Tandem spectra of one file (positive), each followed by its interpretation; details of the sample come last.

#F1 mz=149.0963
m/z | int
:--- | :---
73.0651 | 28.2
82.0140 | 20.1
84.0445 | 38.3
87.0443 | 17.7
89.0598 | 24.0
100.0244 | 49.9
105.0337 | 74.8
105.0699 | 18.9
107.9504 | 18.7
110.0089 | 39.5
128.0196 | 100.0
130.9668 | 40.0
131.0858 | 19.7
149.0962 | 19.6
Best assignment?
Ion formula C10H13O+; adduct and structure open. Some main peaks are unassigned, so the spectrum may be mixed. RT 84 s.

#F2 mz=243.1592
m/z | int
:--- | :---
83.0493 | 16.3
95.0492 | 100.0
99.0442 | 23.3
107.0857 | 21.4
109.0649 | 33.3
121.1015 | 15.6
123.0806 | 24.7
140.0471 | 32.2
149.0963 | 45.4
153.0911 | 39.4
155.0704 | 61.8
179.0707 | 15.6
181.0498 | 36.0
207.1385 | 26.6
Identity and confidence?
Mass differences fit 2 H2O to 207.1385. Fragments with one fitting formula: 155.0704 C8H11O3+, 123.0806 C8H11O+, 121.1015 C9H13+, 109.0649 C7H9O+, 107.0857 C8H11+, 99.0442 C5H7O2+, 95.0492 C6H7O+, 83.0493 C5H7O+. No confident formula. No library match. RT 84 s.

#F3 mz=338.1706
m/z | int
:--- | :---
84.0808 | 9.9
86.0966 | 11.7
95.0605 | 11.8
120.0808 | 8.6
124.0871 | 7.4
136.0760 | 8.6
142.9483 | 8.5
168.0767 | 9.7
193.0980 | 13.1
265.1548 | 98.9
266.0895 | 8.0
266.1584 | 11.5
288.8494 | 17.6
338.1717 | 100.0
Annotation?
Fragments with one fitting formula: 168.0767 C7H10N3O2+, 136.0760 C8H10NO+, 124.0871 C6H10N3+, 120.0808 C8H10N+, 95.0605 C5H7N2+, 86.0966 C5H12N+, 84.0808 C5H10N+. No confident formula. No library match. RT 86 s.

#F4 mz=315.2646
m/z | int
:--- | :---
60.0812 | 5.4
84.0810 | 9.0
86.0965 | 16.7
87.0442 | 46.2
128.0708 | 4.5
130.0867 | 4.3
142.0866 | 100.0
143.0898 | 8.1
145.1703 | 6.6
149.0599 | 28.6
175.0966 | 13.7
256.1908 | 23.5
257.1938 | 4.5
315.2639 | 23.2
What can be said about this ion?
Ion formula probably C17H35N2O3+. RT 90 s.
Peaks:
- 315.2639 precursor
- 256.1908 C14H26NO3+ (loss of C3H9N)
- 149.0599 C9H9O2+
- 145.1703 C8H21N2+
- 142.0866 C7H12NO2+
- 130.0867 C6H12NO2+
- 128.0708 C6H10NO2+
- 87.0442 C4H7O2+
- 86.0965 C5H12N+
- 84.0810 C5H10N+
- 60.0812 C3H10N+

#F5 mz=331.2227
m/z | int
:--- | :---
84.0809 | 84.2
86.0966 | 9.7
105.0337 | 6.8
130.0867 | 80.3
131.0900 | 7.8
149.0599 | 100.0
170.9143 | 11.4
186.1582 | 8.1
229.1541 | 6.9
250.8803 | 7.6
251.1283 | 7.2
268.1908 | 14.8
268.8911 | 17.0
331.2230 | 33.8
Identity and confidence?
Ion formula probably C16H31N2O5+. A better scan would help confirm this. RT 93 s.
Peaks:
- 331.2230 precursor
- 268.1908 C15H26NO3+ (loss of CH5NO2)
- 229.1541 C11H21N2O3+
- 149.0599 C9H9O2+
- 130.0867 C6H12NO2+
- 105.0337 C7H5O+
- 86.0966 C5H12N+
- 84.0809 C5H10N+

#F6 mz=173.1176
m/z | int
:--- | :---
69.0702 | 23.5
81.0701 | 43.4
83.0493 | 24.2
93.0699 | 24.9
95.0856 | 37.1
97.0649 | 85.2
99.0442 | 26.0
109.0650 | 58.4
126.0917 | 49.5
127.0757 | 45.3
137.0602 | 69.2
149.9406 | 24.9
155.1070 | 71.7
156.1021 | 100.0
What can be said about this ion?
C9H17O3+; most likely C9H16O3 as [M+H]+. No structure assigned. RT 95 s.
Peaks:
- 155.1070 C9H15O2+ (loss of H2O)
- 127.0757 C7H11O2+ (loss of C2H6O)
- 109.0650 C7H9O+ (loss of C2H8O2)
- 99.0442 C5H7O2+ (loss of C4H10O)
- 97.0649 C6H9O+ (loss of C3H8O2)
- 95.0856 C7H11+ (loss of C2H6O3)
- 93.0699 C7H9+ (loss of C2H8O3)
- 83.0493 C5H7O+ (loss of C4H10O2)
- 81.0701 C6H9+ (loss of C3H8O3)
- 69.0702 C5H9+

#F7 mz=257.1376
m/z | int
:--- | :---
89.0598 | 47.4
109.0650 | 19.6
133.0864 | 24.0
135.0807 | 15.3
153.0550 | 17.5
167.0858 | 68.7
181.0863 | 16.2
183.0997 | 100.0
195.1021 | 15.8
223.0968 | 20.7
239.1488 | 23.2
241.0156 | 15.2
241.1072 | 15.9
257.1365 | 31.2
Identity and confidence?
Fragments with one fitting formula: 153.0550 C8H9O3+, 135.0807 C9H11O+, 133.0864 C6H13O3+, 109.0650 C7H9O+, 89.0598 C4H9O2+. No confident formula. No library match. RT 106 s.

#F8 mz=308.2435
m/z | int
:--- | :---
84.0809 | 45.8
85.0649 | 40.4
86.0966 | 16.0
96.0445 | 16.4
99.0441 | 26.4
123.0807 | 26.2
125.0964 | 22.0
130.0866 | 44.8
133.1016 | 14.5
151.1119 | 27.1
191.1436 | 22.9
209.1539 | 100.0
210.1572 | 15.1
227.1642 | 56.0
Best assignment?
Ion formula probably C15H34NO5+. RT 114 s.
Peaks:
- 227.1642 C13H23O3+ (loss of C2H11NO2)
- 209.1539 C13H21O2+ (loss of C2H13NO3)
- 191.1436 C13H19O+
- 151.1119 C10H15O+
- 133.1016 C10H13+
- 125.0964 C8H13O+
- 123.0807 C8H11O+
- 99.0441 C5H7O2+
- 85.0649 C5H9O+

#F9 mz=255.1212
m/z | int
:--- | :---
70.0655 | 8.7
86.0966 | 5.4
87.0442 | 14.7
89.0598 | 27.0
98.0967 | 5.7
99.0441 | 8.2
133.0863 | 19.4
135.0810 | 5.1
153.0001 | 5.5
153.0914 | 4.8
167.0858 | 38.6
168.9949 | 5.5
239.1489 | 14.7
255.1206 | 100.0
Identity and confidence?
Fragments with one fitting formula: 153.0914 C9H13O2+, 133.0863 C6H13O3+, 99.0441 C5H7O2+, 98.0967 C6H12N+, 89.0598 C4H9O2+, 87.0442 C4H7O2+, 86.0966 C5H12N+, 70.0655 C4H8N+. No confident formula. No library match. RT 118 s.

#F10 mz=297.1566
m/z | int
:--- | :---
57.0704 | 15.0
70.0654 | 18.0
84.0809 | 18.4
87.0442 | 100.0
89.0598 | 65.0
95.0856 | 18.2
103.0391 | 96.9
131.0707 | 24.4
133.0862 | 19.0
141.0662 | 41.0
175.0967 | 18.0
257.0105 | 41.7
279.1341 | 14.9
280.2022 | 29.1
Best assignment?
Likely magnesium adduct ion: MgC17H23NO2+. A better scan would help confirm this. RT 119 s.

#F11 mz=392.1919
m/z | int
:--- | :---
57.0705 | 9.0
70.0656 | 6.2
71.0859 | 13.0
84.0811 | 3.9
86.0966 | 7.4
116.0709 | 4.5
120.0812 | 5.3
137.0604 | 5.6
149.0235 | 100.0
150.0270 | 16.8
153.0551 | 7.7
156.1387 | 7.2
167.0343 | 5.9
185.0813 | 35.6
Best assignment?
Ion formula probably C17H30NO9+. RT 124 s.
Peaks:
- 185.0813 C9H13O4+
- 167.0343 C8H7O4+
- 156.1387 C9H18NO+
- 153.0551 C8H9O3+
- 149.0235 C8H5O3+
- 137.0604 C8H9O2+
- 71.0859 C5H11+
- 57.0705 C4H9+

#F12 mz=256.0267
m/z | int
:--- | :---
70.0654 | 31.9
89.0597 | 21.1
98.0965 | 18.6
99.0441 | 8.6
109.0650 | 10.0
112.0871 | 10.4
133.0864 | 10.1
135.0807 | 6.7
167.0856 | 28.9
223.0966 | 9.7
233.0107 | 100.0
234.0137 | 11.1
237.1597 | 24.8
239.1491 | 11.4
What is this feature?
Likely iron adduct ion: FeC9H14NO4+. A better scan would help confirm this. RT 124 s.

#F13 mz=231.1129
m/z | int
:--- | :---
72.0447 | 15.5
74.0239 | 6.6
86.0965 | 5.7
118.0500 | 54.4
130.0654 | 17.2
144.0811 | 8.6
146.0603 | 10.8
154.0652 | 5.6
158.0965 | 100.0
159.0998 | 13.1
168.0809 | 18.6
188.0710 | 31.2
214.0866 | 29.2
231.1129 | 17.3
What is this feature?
[M+H]+ of C13H14N2O2; best candidate, uncertain: Tetrahydroharman-3-carboxylic acid, CC1NC(C(=O)O)Cc2c1[nH]c1ccccc21. Likely class: Harmala alkaloids. RT 127 s.
Peaks:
- 231.1129 precursor
- 214.0866 C13H12NO2+ (loss of NH3)
- 188.0710 C11H10NO2+ (loss of C2H5N)
- 168.0809 C12H10N+ (loss of CH5NO2)
- 158.0965 C11H12N+ (loss of C2H3NO2)
- 154.0652 C11H8N+ (loss of C2H7NO2)
- 146.0603 C9H8NO+ (loss of C4H7NO)
- 144.0811 C10H10N+ (loss of C3H5NO2)
- 130.0654 C9H8N+
- 74.0239 C2H4NO2+
- 72.0447 C3H6NO+
Candidates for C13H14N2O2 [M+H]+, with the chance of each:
- Tetrahydroharman-3-carboxylic acid, CC1NC(C(=O)O)Cc2c1[nH]c1ccccc21: 0.53
- none of these: 0.47

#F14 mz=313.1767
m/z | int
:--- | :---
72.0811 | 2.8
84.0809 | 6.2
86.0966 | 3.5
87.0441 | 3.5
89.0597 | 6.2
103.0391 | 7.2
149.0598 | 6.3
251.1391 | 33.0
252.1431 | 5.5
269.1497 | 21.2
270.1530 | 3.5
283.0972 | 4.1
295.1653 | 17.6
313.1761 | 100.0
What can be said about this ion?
Ion formula probably C15H25N2O5+. This ion alone may not settle the call. RT 128 s.
Peaks:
- 313.1761 precursor
- 295.1653 C15H23N2O4+ (loss of H2O)
- 269.1497 C13H21N2O4+ (loss of C2H4O)
- 251.1391 C13H19N2O3+ (loss of C2H6O2)
- 149.0598 C9H9O2+
- 103.0391 C4H7O3+
- 89.0597 C4H9O2+
- 87.0441 C4H7O2+
- 86.0966 C5H12N+
- 84.0809 C5H10N+
- 72.0811 C4H10N+

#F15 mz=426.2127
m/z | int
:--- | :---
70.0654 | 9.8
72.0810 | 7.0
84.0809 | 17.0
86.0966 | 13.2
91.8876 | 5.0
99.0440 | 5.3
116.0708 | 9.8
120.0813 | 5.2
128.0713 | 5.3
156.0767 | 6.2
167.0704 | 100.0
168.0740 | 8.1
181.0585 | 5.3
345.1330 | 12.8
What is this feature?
C21H32NO8+; most likely C21H28O8 as [M+NH4]+. No structure assigned. RT 131 s.
Peaks:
- 345.1330 C19H21O6+ (loss of C2H11NO2)
- 167.0704 C9H11O3+
- 99.0440 C5H7O2+

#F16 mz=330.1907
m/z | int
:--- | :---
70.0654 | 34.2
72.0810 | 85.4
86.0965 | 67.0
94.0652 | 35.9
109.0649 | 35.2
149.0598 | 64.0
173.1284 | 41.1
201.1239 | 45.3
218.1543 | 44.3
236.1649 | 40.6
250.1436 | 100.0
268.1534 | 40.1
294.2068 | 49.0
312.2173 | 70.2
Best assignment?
Ion formula probably C16H28NO6+. A better scan would help confirm this. RT 139 s.
Peaks:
- 250.1436 C14H20NO3+ (loss of C2H8O3)
- 236.1649 C14H22NO2+ (loss of C2H6O4)
- 218.1543 C14H20NO+
- 149.0598 C9H9O2+
- 109.0649 C7H9O+
- 94.0652 C6H8N+
- 86.0965 C5H12N+
- 72.0810 C4H10N+
- 70.0654 C4H8N+

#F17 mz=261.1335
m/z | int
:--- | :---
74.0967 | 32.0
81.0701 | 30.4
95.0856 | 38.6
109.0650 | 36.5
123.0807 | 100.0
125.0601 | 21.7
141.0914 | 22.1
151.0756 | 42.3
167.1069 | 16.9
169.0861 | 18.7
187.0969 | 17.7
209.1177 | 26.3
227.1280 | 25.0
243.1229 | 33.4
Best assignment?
C12H21O6+; most likely C12H20O6 as [M+H]+. No structure assigned. RT 144 s.
Peaks:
- 243.1229 C12H19O5+ (loss of H2O)
- 187.0969 C9H15O4+ (loss of C3H6O2)
- 169.0861 C9H13O3+ (loss of C3H8O3)
- 167.1069 C10H15O2+ (loss of C2H6O4)
- 151.0756 C9H11O2+
- 141.0914 C8H13O2+
- 125.0601 C7H9O2+
- 123.0807 C8H11O+
- 109.0650 C7H9O+
- 95.0856 C7H11+
- 81.0701 C6H9+

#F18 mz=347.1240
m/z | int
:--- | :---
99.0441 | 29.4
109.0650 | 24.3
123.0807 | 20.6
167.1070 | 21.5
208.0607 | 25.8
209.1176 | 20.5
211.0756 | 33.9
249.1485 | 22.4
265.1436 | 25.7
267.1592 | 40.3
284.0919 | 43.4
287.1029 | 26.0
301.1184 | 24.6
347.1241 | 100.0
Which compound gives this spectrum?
Ion formula probably C17H19N2O6+. RT 147 s.
Peaks:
- 347.1241 precursor
- 301.1184 C16H17N2O4+ (loss of CH2O2)
- 287.1029 C15H15N2O4+ (loss of C2H4O2)
- 284.0919 C16H14NO4+ (loss of CH5NO2)
- 211.0756 C14H11O2+
- 208.0607 C10H10NO4+
- 167.1070 C10H15O2+
- 123.0807 C8H11O+
- 109.0650 C7H9O+
- 99.0441 C5H7O2+

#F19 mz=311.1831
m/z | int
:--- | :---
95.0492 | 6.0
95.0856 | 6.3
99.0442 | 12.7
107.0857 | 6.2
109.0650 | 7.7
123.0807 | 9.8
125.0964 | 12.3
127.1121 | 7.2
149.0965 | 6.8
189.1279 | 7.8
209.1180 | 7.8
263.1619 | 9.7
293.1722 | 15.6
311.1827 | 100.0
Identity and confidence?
Mass differences fit H2O to 293.1722. Fragments with one fitting formula: 127.1121 C8H15O+, 125.0964 C8H13O+, 109.0650 C7H9O+, 107.0857 C8H11+, 99.0442 C5H7O2+, 95.0856 C7H11+, 95.0492 C6H7O+. No confident formula. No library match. RT 150 s.

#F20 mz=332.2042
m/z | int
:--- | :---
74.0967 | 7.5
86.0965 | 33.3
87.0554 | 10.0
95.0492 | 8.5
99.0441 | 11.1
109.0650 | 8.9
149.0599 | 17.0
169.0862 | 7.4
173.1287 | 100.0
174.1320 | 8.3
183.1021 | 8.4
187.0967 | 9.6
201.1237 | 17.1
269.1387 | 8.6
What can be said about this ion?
Fragments with one fitting formula: 173.1287 C8H17N2O2+, 109.0650 C7H9O+, 99.0441 C5H7O2+, 95.0492 C6H7O+, 87.0554 C3H7N2O+, 86.0965 C5H12N+, 74.0967 C4H12N+. No confident formula. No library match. RT 153 s.

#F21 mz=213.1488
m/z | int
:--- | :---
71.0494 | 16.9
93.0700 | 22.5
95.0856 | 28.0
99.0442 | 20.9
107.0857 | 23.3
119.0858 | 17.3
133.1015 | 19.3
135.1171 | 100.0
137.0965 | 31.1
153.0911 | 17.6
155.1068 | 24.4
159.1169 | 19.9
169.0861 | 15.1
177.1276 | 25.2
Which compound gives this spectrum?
Ion formula C12H21O3+; adduct and structure open. A better scan would help confirm this. RT 153 s.
Peaks:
- 177.1276 C12H17O+ (loss of 2 H2O)
- 169.0861 C9H13O3+ (loss of C3H8)
- 159.1169 C12H15+ (loss of 3 H2O)
- 155.1068 C9H15O2+ (loss of C3H6O)
- 153.0911 C9H13O2+ (loss of C3H8O)
- 137.0965 C9H13O+ (loss of C3H8O2)
- 135.1171 C10H15+ (loss of C2H6O3)
- 133.1015 C10H13+ (loss of C2H8O3)
- 119.0858 C9H11+ (loss of C3H10O3)
- 107.0857 C8H11+
- 99.0442 C5H7O2+
- 95.0856 C7H11+
- 93.0700 C7H9+
- 71.0494 C4H7O+

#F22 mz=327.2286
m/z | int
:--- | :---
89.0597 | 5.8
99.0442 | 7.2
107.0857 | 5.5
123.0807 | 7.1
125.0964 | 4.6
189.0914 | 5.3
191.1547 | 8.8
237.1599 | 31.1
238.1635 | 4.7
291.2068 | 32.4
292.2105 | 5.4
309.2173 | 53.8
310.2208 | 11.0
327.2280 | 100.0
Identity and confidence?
Mass differences fit H2O to 309.2173, 2 H2O to 291.2068. Ranked ion formulas (unconfirmed): C17H31N2O4+ (79% of fragment height). Top candidate: [M+H]+ of C17H30N2O4. Assuming C17H31N2O4+: assigned ions: 309.2173 C17H29N2O3+, 291.2068 C17H27N2O2+, 237.1599 C13H21N2O2+, 191.1547 C12H19N2+, 125.0964 C8H13O+, 123.0807 C8H11O+, 107.0857 C8H11+, 99.0442 C5H7O2+. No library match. RT 156 s.

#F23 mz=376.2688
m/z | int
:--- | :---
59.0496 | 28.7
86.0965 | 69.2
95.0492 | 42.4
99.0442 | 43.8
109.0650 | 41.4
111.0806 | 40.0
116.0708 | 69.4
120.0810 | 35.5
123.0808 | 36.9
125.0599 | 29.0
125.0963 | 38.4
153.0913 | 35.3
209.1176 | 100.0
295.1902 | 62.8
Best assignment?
Ion formula probably C19H38NO6+. RT 163 s.
Peaks:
- 295.1902 C17H27O4+ (loss of C2H11NO2)
- 153.0913 C9H13O2+
- 125.0963 C8H13O+
- 125.0599 C7H9O2+
- 123.0808 C8H11O+
- 111.0806 C7H11O+
- 109.0650 C7H9O+
- 99.0442 C5H7O2+
- 95.0492 C6H7O+
- 59.0496 C3H7O+

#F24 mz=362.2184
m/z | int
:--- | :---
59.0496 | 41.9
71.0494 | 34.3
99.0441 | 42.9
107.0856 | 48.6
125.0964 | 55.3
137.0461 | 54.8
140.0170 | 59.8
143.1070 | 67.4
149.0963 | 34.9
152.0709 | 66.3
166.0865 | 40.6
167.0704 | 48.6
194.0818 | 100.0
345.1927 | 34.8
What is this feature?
Ion formula probably C17H32NO7+. A better scan would help confirm this. RT 163 s.
Peaks:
- 194.0818 C10H12NO3+
- 167.0704 C9H11O3+
- 166.0865 C9H12NO2+
- 152.0709 C8H10NO2+
- 149.0963 C10H13O+
- 143.1070 C8H15O2+
- 125.0964 C8H13O+
- 107.0856 C8H11+
- 99.0441 C5H7O2+
- 71.0494 C4H7O+
- 59.0496 C3H7O+

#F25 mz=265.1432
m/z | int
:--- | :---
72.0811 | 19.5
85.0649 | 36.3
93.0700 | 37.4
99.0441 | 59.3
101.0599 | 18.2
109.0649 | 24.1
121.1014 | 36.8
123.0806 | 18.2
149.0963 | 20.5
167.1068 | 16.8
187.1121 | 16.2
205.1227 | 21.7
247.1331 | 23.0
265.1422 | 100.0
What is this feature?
Mass differences fit H2O to 247.1331, C2H4O2 to 205.1227. Fragments with one fitting formula: 149.0963 C10H13O+, 123.0806 C8H11O+, 121.1014 C9H13+, 109.0649 C7H9O+, 101.0599 C5H9O2+, 99.0441 C5H7O2+, 93.0700 C7H9+, 85.0649 C5H9O+, 72.0811 C4H10N+. No confident formula. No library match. RT 164 s.

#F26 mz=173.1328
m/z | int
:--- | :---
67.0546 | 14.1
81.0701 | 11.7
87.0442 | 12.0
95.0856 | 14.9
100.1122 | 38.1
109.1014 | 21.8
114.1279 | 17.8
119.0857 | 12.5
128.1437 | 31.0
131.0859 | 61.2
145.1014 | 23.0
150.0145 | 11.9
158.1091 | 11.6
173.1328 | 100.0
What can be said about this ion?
Mass differences fit C2H4 to 145.1014, C3H6 to 131.0859, C6H6 to 95.0856. Fragments with one fitting formula: 145.1014 C11H13+, 131.0859 C10H11+, 119.0857 C9H11+, 95.0856 C7H11+, 81.0701 C6H9+, 67.0546 C5H7+. No confident formula. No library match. RT 171 s.

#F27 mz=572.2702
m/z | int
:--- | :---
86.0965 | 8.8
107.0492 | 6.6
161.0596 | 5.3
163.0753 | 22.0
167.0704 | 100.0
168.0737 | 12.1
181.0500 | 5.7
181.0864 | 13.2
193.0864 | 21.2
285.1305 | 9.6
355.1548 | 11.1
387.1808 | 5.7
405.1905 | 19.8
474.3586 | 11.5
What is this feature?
[M+NH4]+ of C27H38O12; a weak lead is Ssioriside, COc1cc(CC(CO)C(COC2OCC(O)C(O)C2O)Cc2cc(OC)c(O)c(OC)c2)cc(OC)c1O or something close to it. RT 174 s.
Peaks:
- 405.1905 C22H29O7+
- 193.0864 C11H13O3+
- 181.0864 C10H13O3+
- 181.0500 C9H9O4+
- 167.0704 C9H11O3+
- 163.0753 C10H11O2+
- 161.0596 C10H9O2+
- 107.0492 C7H7O+
Candidates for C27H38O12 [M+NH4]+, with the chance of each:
- Ssioriside, COc1cc(CC(CO)C(COC2OCC(O)C(O)C2O)Cc2cc(OC)c(O)c(OC)c2)cc(OC)c1O: 0.60
- none of these: 0.40

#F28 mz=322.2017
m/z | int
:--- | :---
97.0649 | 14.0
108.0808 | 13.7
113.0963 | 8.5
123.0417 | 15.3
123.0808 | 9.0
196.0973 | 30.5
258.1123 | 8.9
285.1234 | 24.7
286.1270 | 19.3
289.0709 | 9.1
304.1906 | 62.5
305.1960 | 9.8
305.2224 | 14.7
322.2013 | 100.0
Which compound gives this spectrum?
C18H28NO4+; most likely C18H27NO4 as [M+H]+. No structure assigned. RT 178 s.
Peaks:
- 322.2013 precursor
- 304.1906 C18H26NO3+ (loss of H2O)
- 196.0973 C10H14NO3+
- 123.0808 C8H11O+
- 113.0963 C7H13O+
- 108.0808 C7H10N+
- 97.0649 C6H9O+

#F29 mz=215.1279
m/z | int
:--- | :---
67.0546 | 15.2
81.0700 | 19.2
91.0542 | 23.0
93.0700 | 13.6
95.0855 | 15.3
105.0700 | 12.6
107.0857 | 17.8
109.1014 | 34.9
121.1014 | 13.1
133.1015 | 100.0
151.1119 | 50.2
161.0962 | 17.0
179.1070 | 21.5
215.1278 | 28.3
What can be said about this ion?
Tentatively the lipid FA 11:2;O2 (C11H18O4, [M+H]+). RT 179 s.
Peaks:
- 215.1278 precursor
- 179.1070 C11H15O2+ (loss of 2 H2O)
- 161.0962 C11H13O+ (loss of 3 H2O)
- 151.1119 C10H15O+ (loss of CH2O2 + H2O)
- 133.1015 C10H13+ (loss of CH6O4)
- 121.1014 C9H13+ (loss of C2H6O4)
- 109.1014 C8H13+
- 107.0857 C8H11+
- 105.0700 C8H9+
- 95.0855 C7H11+
- 93.0700 C7H9+
- 91.0542 C7H7+
- 81.0700 C6H9+
- 67.0546 C5H7+

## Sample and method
Species: Homo sapiens
MS platform: Q Exactive
Study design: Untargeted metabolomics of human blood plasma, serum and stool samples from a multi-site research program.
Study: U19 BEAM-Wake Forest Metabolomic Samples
